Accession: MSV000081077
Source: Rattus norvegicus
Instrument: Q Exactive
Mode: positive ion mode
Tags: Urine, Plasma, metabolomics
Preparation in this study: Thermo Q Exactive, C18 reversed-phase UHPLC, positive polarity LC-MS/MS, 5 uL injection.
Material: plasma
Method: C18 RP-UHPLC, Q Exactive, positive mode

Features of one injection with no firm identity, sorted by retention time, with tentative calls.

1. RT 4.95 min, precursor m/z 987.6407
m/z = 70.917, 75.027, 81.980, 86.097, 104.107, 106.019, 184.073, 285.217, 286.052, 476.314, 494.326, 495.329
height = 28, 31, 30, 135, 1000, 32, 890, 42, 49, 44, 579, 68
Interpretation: Best ion formula, uncertain: C48H97N2O14P2+.
Annotated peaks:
86.097 C5H12N+
104.107 C5H14NO+
184.073 C5H15NO4P+
285.217 C15H29N2O3+
476.314 C24H47NO6P+

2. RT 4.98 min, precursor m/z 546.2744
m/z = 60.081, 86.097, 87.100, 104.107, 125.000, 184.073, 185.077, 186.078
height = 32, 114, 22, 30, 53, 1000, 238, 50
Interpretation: Small ions: 86.097 C5H12N+.

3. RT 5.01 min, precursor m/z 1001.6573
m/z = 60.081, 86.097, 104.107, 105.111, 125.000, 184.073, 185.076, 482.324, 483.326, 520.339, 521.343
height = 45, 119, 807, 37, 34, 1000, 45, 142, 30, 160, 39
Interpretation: Small ions: 104.107 C5H14NO+, 86.097 C5H12N+. Commonly read as 104.107 (choline), though other structures fit.

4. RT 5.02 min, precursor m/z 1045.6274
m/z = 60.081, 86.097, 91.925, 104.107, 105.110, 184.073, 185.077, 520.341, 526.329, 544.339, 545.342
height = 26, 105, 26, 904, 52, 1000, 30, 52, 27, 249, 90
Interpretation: Small ions: 104.107 C5H14NO+, 86.097 C5H12N+. Commonly read as 104.107 (choline), though other structures fit.

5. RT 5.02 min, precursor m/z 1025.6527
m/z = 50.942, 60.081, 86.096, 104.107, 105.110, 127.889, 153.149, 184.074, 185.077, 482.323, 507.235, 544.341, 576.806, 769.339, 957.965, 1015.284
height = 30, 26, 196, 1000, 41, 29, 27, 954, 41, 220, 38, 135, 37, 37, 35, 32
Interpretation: Small ions: 104.107 C5H14NO+, 86.096 C5H12N+. Commonly read as 104.107 (choline), though other structures fit.

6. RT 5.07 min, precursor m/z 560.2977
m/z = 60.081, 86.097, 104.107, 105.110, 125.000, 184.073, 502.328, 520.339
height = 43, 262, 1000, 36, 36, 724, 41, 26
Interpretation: Tentative formulas, best first: C27H47NO9P+ 0.66. The first would be C27H46NO9P as [M+H]+. Under C27H47NO9P+: fragment formulas: 184.073 C5H15NO4P+, 104.107 C5H14NO+, 86.097 C5H12N+, 60.081 C3H10N+.

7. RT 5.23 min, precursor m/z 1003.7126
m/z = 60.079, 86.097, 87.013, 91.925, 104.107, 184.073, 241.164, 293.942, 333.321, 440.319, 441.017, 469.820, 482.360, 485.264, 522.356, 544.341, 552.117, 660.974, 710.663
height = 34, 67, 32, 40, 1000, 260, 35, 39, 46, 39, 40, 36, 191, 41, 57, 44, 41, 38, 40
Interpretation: Small ions: 104.107 C5H14NO+, 86.097 C5H12N+. Commonly read as 104.107 (choline), though other structures fit.

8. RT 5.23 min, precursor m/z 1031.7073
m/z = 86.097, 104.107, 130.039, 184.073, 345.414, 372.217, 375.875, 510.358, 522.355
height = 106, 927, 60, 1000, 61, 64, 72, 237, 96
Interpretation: Small ions: 104.107 C5H14NO+, 86.097 C5H12N+. Commonly read as 104.107 (choline), though other structures fit.

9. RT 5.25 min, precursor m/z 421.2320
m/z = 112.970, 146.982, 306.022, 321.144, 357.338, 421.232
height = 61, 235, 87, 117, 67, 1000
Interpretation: [M+Na]+ of C18H39O7P; best candidate, uncertain: Tri(butoxyethyl)phosphate, CCCCOCCOP(=O)(OCCOCCCC)OCCOCCCC. Class: Organic phosphoric acids and derivatives.
Ranked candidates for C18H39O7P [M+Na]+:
Tri(butoxyethyl)phosphate, CCCCOCCOP(=O)(OCCOCCCC)OCCOCCCC: 0.67
2-[2-(2-dodecoxyethoxy)ethoxy]ethyl dihydrogen phosphate, CCCCCCCCCCCCOCCOCCOCCOP(=O)(O)O: 0.04
something else: 0.29
Annotated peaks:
146.982 C2H5NaO4P+
321.144 C12H27NaO6P+ (C6H12O lost)
421.232 C18H39NaO7P+ (precursor)

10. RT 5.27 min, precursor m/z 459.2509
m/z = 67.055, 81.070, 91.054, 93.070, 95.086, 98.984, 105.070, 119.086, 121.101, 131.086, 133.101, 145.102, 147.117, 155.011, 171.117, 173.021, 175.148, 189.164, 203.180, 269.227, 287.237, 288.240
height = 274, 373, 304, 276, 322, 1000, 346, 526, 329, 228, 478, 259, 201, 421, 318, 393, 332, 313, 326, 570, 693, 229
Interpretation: Tentatively the lipid LPA 20:4 (C23H39O7P, [M+H]+).
Annotated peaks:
67.055 C5H7+
81.070 C6H9+
91.054 C7H7+
93.070 C7H9+
95.086 C7H11+
98.984 H4O4P+
105.070 C8H9+
119.086 C9H11+
121.101 C9H13+
131.086 C10H11+
133.101 C10H13+
145.102 C11H13+
147.117 C11H15+
155.011 C3H8O5P+
171.117 C13H15+
173.021 C3H10O6P+
175.148 C13H19+
189.164 C14H21+
203.180 C15H23+
269.227 C20H29+ (C3H11O7P lost)
287.237 C20H31O+ (C3H9O6P lost)

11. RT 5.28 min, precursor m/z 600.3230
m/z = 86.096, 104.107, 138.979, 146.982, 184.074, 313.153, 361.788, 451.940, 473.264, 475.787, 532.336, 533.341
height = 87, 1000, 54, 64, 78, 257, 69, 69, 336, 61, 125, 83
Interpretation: Small ions: 104.107 C5H14NO+, 86.096 C5H12N+. Commonly read as 104.107 (choline), though other structures fit.

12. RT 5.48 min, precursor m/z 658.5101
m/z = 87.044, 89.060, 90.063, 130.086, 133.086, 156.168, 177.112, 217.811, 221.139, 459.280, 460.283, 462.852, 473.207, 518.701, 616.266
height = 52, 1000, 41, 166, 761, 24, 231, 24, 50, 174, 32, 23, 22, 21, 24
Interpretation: Likely formula C33H68O11 ([M+NH4]+, ion C33H72NO11+).
Ranked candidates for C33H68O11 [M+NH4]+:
C13-Alcohol-10-ethoxylate, CCCCCCCCCCCCCOCCOCCOCCOCCOCCOCCOCCOCCOCCOCCO: 0.23
CCCCCCCCCCCC(C)OCCOCCOCCOCCOCCOCCOCCOCCOCCOCCO: 0.20
CC(C)CCCCCCCCCCOCCOCCOCCOCCOCCOCCOCCOCCOCCOCCO: 0.05
something else: 0.52
Annotated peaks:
87.044 C4H7O2+
89.060 C4H9O2+
133.086 C6H13O3+
177.112 C8H17O4+
221.139 C10H21O5+
459.280 C20H43O11+ (C13H29N lost)

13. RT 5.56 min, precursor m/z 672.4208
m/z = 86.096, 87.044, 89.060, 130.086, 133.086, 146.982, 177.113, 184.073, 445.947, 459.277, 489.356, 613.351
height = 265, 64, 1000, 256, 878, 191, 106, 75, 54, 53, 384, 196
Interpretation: Tentatively the lipid PC 25:1;O (C33H64NO9P, [M+Na]+).
Annotated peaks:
86.096 C5H12N+
87.044 C4H7O2+
130.086 C6H12NO2+
146.982 C2H5NaO4P+

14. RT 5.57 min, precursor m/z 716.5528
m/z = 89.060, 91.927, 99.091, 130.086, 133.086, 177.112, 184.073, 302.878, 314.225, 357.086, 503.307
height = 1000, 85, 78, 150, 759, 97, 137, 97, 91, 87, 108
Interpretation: Likely formula C36H74O12 ([M+NH4]+, ion C36H78NO12+).
Ranked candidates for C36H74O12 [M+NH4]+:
CCCCCCCCCCCCCCOCCOCCOCCOCCOCCOCCOCCOCCOCCOCCOCCO: 0.46
something else: 0.54
Annotated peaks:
89.060 C4H9O2+
133.086 C6H13O3+
177.112 C8H17O4+
184.073 C9H12O4+•
503.307 C22H47O12+
